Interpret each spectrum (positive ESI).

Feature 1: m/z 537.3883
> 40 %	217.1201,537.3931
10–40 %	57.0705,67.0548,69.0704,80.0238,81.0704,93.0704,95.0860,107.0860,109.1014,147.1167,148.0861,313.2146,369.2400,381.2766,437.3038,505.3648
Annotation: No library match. Formula: undetermined. Small ions: 147.1167 C11H15+, 109.1014 C8H13+, 107.0860 C8H11+, 95.0860 C7H11+, 93.0704 C7H9+, 81.0704 C6H9+, 69.0704 C5H9+, 67.0548 C5H7+, 57.0705 C4H9+. RT 7.5 min.

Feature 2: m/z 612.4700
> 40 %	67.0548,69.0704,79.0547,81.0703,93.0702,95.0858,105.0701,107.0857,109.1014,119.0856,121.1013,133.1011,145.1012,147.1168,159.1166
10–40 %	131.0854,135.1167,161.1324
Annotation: Ion formula C39H63O5+; adduct and structure open. The selected precursor is its M+1 isotope peak. (p = 0.96). RT 7.5 min.

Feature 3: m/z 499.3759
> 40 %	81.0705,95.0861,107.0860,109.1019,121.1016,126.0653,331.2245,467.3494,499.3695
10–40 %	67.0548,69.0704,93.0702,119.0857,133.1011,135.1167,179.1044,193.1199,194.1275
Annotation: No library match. Formula: undetermined. Small ions: 119.0857 C9H11+, 109.1019 C8H13+, 107.0860 C8H11+, 95.0861 C7H11+, 93.0702 C7H9+, 81.0705 C6H9+, 69.0704 C5H9+, 67.0548 C5H7+. RT 7.5 min.

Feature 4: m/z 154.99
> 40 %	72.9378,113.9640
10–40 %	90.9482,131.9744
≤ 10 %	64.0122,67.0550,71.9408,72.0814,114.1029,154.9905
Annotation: Likely inorganic or metal-containing ion. (p = 0.80). RT 7.5 min.

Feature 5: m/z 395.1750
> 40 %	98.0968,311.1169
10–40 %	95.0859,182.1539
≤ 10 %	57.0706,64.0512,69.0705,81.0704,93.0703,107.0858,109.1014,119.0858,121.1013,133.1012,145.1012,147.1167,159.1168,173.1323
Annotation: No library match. Formula: undetermined. Small ions: 173.1323 C13H17+, 159.1168 C12H15+, 147.1167 C11H15+, 145.1012 C11H13+, 119.0858 C9H11+, 109.1014 C8H13+, 107.0858 C8H11+, 98.0968 C6H12N+, 95.0859 C7H11+, 93.0703 C7H9+, 81.0704 C6H9+, 69.0705 C5H9+. RT 7.6 min.

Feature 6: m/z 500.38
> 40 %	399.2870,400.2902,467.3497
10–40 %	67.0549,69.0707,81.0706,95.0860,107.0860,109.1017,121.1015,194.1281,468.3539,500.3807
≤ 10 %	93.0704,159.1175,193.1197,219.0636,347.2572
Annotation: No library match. Formula: undetermined. Small ions: 159.1175 C12H15+, 109.1017 C8H13+, 107.0860 C8H11+, 95.0860 C7H11+, 93.0704 C7H9+, 81.0706 C6H9+, 67.0549 C5H7+. RT 7.4 min.

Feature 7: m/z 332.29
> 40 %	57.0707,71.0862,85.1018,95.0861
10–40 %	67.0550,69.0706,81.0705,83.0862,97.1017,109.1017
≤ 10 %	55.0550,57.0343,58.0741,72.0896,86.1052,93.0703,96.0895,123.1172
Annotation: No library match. Formula: undetermined. Small ions: 123.1172 C9H15+, 109.1017 C8H13+, 97.1017 C7H13+, 95.0861 C7H11+, 93.0703 C7H9+, 85.1018 C6H13+, 83.0862 C6H11+, 81.0705 C6H9+. RT 7.4 min.

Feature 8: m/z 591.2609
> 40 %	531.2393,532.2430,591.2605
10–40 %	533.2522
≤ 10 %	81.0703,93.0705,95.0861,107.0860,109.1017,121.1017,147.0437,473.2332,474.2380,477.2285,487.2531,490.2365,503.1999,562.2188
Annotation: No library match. Formula: undetermined. Small ions: 109.1017 C8H13+, 107.0860 C8H11+, 95.0861 C7H11+, 93.0705 C7H9+, 81.0703 C6H9+. RT 7.6 min.

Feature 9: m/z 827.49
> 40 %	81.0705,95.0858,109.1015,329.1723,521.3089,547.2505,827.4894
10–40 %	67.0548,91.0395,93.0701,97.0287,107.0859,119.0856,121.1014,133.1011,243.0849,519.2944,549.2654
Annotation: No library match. Formula: undetermined. Small ions: 119.0856 C9H11+, 109.1015 C8H13+, 107.0859 C8H11+, 97.0287 C5H5O2+, 95.0858 C7H11+, 93.0701 C7H9+, 91.0395 C3H7O3+, 81.0705 C6H9+, 67.0548 C5H7+. RT 7.6 min.

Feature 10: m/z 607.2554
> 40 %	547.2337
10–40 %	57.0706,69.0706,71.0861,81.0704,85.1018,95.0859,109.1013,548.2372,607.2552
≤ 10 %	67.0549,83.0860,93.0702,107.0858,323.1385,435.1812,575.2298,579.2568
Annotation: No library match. Formula: undetermined. Small ions: 109.1013 C8H13+, 107.0858 C8H11+, 95.0859 C7H11+, 93.0702 C7H9+, 85.1018 C6H13+, 83.0860 C6H11+, 81.0704 C6H9+, 71.0861 C5H11+, 67.0549 C5H7+. RT 7.5 min.

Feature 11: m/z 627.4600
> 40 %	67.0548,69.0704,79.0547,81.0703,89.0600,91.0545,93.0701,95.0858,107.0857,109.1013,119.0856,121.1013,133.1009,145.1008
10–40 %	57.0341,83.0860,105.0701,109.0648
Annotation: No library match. Formula: undetermined. Small ions: 119.0856 C9H11+, 109.1013 C8H13+, 109.0648 C7H9O+, 107.0857 C8H11+, 105.0701 C8H9+, 95.0858 C7H11+, 93.0701 C7H9+, 91.0545 C7H7+, 89.0600 C4H9O2+, 83.0860 C6H11+, 81.0703 C6H9+, 79.0547 C6H7+, 69.0704 C5H9+, 67.0548 C5H7+, 57.0341 C3H5O+. RT 7.5 min.

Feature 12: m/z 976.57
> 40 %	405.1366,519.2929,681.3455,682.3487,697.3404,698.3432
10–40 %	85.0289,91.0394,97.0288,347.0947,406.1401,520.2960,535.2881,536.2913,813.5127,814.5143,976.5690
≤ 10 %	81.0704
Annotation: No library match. Formula: undetermined. Small ions: 97.0288 C5H5O2+, 91.0394 C3H7O3+, 85.0289 C4H5O2+, 81.0704 C6H9+. RT 7.5 min.

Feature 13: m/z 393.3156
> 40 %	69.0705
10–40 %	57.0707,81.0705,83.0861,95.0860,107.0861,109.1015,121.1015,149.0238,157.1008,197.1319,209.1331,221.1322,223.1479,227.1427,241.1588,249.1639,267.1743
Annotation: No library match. Formula: undetermined. Small ions: 109.1015 C8H13+, 107.0861 C8H11+, 95.0860 C7H11+, 83.0861 C6H11+, 81.0705 C6H9+, 69.0705 C5H9+. RT 7.6 min.

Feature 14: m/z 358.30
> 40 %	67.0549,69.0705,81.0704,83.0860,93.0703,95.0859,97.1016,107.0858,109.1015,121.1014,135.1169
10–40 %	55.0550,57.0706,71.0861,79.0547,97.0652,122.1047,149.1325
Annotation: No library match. Formula: undetermined. Small ions: 149.1325 C11H17+, 109.1015 C8H13+, 107.0858 C8H11+, 97.1016 C7H13+, 97.0652 C6H9O+, 95.0859 C7H11+, 93.0703 C7H9+, 83.0860 C6H11+, 81.0704 C6H9+, 79.0547 C6H7+, 71.0861 C5H11+, 69.0705 C5H9+, 67.0549 C5H7+. RT 7.5 min.

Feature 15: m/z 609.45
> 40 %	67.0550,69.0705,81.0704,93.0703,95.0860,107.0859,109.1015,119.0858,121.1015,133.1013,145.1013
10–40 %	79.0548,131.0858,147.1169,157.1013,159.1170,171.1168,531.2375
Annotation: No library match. Formula: undetermined. Small ions: 171.1168 C13H15+, 159.1170 C12H15+, 157.1013 C12H13+, 147.1169 C11H15+, 145.1013 C11H13+, 131.0858 C10H11+, 119.0858 C9H11+, 109.1015 C8H13+, 107.0859 C8H11+, 95.0860 C7H11+, 93.0703 C7H9+, 81.0704 C6H9+, 79.0548 C6H7+, 69.0705 C5H9+. RT 7.4 min.

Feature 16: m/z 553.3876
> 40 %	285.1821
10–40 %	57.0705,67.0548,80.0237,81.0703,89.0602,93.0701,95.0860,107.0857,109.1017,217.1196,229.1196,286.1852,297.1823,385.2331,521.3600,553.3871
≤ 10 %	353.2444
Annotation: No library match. Formula: undetermined. Small ions: 109.1017 C8H13+, 107.0857 C8H11+, 95.0860 C7H11+, 93.0701 C7H9+, 89.0602 C4H9O2+, 81.0703 C6H9+, 67.0548 C5H7+. RT 7.4 min.

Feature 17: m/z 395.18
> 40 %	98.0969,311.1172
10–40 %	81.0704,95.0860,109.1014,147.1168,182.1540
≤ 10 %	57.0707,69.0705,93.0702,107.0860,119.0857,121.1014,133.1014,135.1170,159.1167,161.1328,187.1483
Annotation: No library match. Formula: undetermined. Small ions: 161.1328 C12H17+, 159.1167 C12H15+, 147.1168 C11H15+, 119.0857 C9H11+, 109.1014 C8H13+, 107.0860 C8H11+, 98.0969 C6H12N+, 95.0860 C7H11+, 93.0702 C7H9+, 81.0704 C6H9+, 69.0705 C5H9+. RT 7.6 min.

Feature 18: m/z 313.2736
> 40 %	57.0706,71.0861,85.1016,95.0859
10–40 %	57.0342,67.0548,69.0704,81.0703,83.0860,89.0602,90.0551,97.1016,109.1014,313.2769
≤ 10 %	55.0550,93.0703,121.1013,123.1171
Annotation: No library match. Formula: undetermined. Small ions: 123.1171 C9H15+, 109.1014 C8H13+, 97.1016 C7H13+, 95.0859 C7H11+, 93.0703 C7H9+, 90.0551 C3H8NO2+, 89.0602 C4H9O2+, 85.1016 C6H13+, 83.0860 C6H11+, 81.0703 C6H9+, 71.0861 C5H11+, 69.0704 C5H9+, 67.0548 C5H7+. RT 7.6 min.

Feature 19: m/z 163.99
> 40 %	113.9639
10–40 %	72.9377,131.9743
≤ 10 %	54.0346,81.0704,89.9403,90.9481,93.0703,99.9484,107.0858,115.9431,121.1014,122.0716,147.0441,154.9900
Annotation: Likely inorganic or metal-containing ion. (p = 0.80). RT 7.6 min.

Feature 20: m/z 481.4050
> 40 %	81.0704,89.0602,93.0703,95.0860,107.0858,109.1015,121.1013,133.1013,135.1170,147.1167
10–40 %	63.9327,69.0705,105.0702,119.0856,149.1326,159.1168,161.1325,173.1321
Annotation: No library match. Formula: undetermined. Small ions: 161.1325 C12H17+, 159.1168 C12H15+, 149.1326 C11H17+, 147.1167 C11H15+, 119.0856 C9H11+, 109.1015 C8H13+, 107.0858 C8H11+, 105.0702 C8H9+, 95.0860 C7H11+, 93.0703 C7H9+, 89.0602 C4H9O2+, 81.0704 C6H9+, 69.0705 C5H9+. RT 7.6 min.

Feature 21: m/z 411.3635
> 40 %	81.0705,95.0860,107.0860,109.1016,189.1640
10–40 %	93.0704,119.0858,121.1015,123.1171,133.1014,135.1171,147.1170,149.1326,161.1328,163.1483,175.1484,177.1640,203.1795
Annotation: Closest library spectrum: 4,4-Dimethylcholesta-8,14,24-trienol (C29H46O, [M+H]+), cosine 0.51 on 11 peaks; too weak to name it. Formula: undetermined. Small ions: 163.1483 C12H19+, 161.1328 C12H17+, 149.1326 C11H17+, 147.1170 C11H15+, 123.1171 C9H15+, 119.0858 C9H11+, 109.1016 C8H13+, 107.0860 C8H11+, 95.0860 C7H11+, 93.0704 C7H9+, 81.0705 C6H9+. RT 7.6 min.

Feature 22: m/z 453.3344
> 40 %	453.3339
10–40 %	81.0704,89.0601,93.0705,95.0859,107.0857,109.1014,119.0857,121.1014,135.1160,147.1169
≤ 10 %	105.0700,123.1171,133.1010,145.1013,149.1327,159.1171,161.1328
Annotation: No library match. Formula: undetermined. Small ions: 161.1328 C12H17+, 159.1171 C12H15+, 149.1327 C11H17+, 147.1169 C11H15+, 145.1013 C11H13+, 123.1171 C9H15+, 119.0857 C9H11+, 109.1014 C8H13+, 107.0857 C8H11+, 105.0700 C8H9+, 95.0859 C7H11+, 93.0705 C7H9+, 89.0601 C4H9O2+, 81.0704 C6H9+. RT 7.6 min.

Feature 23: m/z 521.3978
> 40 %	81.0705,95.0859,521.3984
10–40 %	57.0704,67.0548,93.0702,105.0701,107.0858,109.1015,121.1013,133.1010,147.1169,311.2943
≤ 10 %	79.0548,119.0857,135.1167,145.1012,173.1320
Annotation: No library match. Formula: undetermined. Small ions: 147.1169 C11H15+, 145.1012 C11H13+, 119.0857 C9H11+, 109.1015 C8H13+, 107.0858 C8H11+, 105.0701 C8H9+, 95.0859 C7H11+, 93.0702 C7H9+, 81.0705 C6H9+, 79.0548 C6H7+, 67.0548 C5H7+, 57.0704 C4H9+. RT 7.6 min.

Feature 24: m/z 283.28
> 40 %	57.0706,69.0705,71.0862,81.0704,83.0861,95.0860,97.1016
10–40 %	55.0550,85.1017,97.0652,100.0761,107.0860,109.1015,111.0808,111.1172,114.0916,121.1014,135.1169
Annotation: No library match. Formula: undetermined. Small ions: 83.0861 C6H11+, 81.0704 C6H9+, 71.0862 C5H11+, 69.0705 C5H9+. RT 7.4 min.

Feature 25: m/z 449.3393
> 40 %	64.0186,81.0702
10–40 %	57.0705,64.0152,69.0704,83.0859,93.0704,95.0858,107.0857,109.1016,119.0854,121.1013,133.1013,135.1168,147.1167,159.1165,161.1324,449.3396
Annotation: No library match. Formula: undetermined. Small ions: 161.1324 C12H17+, 159.1165 C12H15+, 147.1167 C11H15+, 119.0854 C9H11+, 109.1016 C8H13+, 107.0857 C8H11+, 95.0858 C7H11+, 93.0704 C7H9+, 83.0859 C6H11+, 81.0702 C6H9+, 69.0704 C5H9+, 64.0186 C4H2N+, 57.0705 C4H9+. RT 7.6 min.

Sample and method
Organism or sample type: Euphorbiaceae
Instrument: Q-Exactive Plus
Study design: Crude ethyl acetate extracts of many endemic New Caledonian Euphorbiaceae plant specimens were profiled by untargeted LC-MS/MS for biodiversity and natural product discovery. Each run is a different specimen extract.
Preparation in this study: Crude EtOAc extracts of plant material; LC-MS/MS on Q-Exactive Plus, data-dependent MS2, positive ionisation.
Extract: ethyl acetate
Setting: New Caledonia
Material: plant crude extract
Method: Q-Exactive Plus, ddMS2, positive mode
Data set: New Caledonian Euphorbiaceae part2
MassIVE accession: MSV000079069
